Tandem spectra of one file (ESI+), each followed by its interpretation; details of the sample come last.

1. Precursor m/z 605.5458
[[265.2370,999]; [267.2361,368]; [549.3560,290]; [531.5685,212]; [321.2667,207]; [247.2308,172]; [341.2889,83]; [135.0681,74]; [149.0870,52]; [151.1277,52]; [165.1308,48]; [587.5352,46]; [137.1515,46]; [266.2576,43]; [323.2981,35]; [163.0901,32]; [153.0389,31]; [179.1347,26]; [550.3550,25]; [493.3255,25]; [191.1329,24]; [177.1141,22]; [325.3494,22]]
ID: Composition C39H73O4+; not identified further. A better scan would help confirm this. Retention time: 33.2 min.

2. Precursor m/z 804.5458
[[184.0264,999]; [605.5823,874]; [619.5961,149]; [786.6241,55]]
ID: Ion formula probably C46H79NO8P+. Retention time: 33.3 min.

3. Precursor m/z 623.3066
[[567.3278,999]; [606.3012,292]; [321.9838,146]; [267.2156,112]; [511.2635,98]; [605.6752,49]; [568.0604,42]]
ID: Ion formula probably C38H43N2O6+. A better scan would help confirm this. Some main peaks are unassigned, so the spectrum may be mixed. Retention time: 33.4 min.

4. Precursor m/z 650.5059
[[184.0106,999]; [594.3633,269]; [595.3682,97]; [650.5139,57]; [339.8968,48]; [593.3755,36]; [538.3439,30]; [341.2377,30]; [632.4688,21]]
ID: Reads as inorganic or metal-containing ion. A better scan would help confirm this. Retention time: 33.4 min.

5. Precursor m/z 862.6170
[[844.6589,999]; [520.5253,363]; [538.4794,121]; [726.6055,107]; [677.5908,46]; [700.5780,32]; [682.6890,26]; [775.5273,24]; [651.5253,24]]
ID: Ion formula probably C46H88NO13+. A better scan would help confirm this. Some main peaks are unassigned, so the spectrum may be mixed. Retention time: 33.5 min.

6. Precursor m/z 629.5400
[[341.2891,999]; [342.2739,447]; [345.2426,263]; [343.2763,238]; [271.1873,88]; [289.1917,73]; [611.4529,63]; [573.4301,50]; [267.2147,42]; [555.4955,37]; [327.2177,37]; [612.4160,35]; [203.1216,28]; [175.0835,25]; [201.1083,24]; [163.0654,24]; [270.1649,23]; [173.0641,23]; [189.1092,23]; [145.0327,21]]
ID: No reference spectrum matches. Candidate ion formulas, none certain: C36H73N2O6+ 0.22. Retention time: 33.5 min.

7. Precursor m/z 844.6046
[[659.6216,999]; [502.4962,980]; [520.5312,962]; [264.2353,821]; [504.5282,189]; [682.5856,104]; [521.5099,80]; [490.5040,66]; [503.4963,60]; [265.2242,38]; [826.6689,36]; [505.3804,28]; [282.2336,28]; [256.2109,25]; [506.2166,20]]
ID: Composition C46H86NO12+; not identified further. A better scan would help confirm this. Retention time: 33.5 min.

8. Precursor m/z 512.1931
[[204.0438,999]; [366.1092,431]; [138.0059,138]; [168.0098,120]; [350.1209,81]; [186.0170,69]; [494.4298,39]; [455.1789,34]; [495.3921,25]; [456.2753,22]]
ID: Ion formula probably C20H34NO14+. A better scan would help confirm this. Retention time: 33.6 min.

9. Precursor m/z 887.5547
[[627.5524,999] = C38H75O6+; [282.9545,271]; [605.5547,128]; [869.5992,70]; [341.2835,57]; [343.2952,39]; [645.6458,29]; [802.5403,24]]
ID: C45H85NaO13P+; most likely C45H85O13P as [M+Na]+. No structure assigned. Class: Glycerophospholipids. A better scan would help confirm this. Retention time: 34.0 min.

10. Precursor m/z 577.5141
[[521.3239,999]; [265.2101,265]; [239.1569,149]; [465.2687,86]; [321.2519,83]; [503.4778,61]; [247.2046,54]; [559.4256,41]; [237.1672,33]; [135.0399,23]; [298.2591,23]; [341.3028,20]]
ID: Ion formula probably C37H69O4+. A better scan would help confirm this. Some main peaks are unassigned, so the spectrum may be mixed. Retention time: 34.1 min.

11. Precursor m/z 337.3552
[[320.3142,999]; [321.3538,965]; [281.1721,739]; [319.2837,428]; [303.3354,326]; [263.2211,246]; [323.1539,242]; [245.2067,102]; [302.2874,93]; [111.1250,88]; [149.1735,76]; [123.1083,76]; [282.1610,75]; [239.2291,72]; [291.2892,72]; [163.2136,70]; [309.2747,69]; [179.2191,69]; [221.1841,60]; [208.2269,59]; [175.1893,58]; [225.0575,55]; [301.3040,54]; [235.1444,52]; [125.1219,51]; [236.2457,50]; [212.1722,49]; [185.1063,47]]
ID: Ion formula probably C22H45N2+. A better scan would help confirm this. Some main peaks are unassigned, so the spectrum may be mixed. Retention time: 34.2 min.

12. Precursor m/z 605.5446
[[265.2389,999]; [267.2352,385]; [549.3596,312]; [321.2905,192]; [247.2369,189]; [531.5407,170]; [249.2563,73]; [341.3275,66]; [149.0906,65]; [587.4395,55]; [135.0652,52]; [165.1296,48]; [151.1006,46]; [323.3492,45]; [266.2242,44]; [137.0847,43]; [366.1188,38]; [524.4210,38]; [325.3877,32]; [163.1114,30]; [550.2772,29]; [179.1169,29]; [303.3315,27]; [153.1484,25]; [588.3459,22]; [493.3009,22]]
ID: Composition C39H73O4+; not identified further. A better scan would help confirm this. Retention time: 34.3 min.

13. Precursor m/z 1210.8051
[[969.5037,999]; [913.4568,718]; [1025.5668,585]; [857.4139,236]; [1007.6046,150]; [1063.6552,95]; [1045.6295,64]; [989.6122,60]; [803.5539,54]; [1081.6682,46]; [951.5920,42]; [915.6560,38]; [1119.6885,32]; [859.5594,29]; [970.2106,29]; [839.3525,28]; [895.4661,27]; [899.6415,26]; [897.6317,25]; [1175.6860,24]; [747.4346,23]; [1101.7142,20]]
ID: Ion formula probably C61H109N11NaO12+. A better scan would help confirm this. Some main peaks are unassigned, so the spectrum may be mixed. Retention time: 34.5 min.

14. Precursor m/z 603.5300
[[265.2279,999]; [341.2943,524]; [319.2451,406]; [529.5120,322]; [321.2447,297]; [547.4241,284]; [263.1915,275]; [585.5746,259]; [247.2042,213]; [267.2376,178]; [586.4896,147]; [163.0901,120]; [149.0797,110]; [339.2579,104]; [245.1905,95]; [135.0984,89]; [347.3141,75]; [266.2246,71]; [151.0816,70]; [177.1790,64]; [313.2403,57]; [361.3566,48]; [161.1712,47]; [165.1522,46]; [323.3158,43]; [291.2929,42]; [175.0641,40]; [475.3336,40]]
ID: Ion formula probably C39H71O4+. Retention time: 34.8 min.

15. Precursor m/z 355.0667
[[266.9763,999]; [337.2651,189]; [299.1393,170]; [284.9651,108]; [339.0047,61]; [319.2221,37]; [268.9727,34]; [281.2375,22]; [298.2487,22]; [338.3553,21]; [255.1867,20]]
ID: Reads as siloxane background ion. A better scan would help confirm this. Retention time: 34.9 min.

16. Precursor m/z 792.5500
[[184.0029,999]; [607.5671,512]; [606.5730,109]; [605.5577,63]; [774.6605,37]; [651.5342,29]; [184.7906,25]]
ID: Ion formula probably C45H79NO8P+. A better scan would help confirm this. Retention time: 34.9 min.

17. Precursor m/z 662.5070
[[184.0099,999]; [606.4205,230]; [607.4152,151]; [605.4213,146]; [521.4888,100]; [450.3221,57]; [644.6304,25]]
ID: Ion formula probably C36H73NO7P+. A better scan would help confirm this. Some main peaks are unassigned, so the spectrum may be mixed. Retention time: 34.9 min.

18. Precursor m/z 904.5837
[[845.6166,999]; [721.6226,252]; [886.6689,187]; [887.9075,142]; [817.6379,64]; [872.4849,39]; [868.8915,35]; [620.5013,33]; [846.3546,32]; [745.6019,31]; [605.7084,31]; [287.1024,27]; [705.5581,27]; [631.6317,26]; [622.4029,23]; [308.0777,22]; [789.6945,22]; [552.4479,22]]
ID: Ion formula probably C47H87NO13P+. Retention time: 35.1 min.

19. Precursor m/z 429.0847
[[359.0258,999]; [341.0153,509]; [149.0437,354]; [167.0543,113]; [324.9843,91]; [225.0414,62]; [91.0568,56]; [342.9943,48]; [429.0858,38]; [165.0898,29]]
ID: Reads as siloxane background ion. Retention time: 35.2 min.

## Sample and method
Source: Homo sapiens
Instrument: LTQ Orbitrap Velos
Preparation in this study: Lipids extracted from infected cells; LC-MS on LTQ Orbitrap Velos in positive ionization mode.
Material: cells
Dose: MOI 5
Strain: 2B4
Treatment: mock infection
Method: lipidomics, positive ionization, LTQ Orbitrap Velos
Time: 24 h post-infection
Data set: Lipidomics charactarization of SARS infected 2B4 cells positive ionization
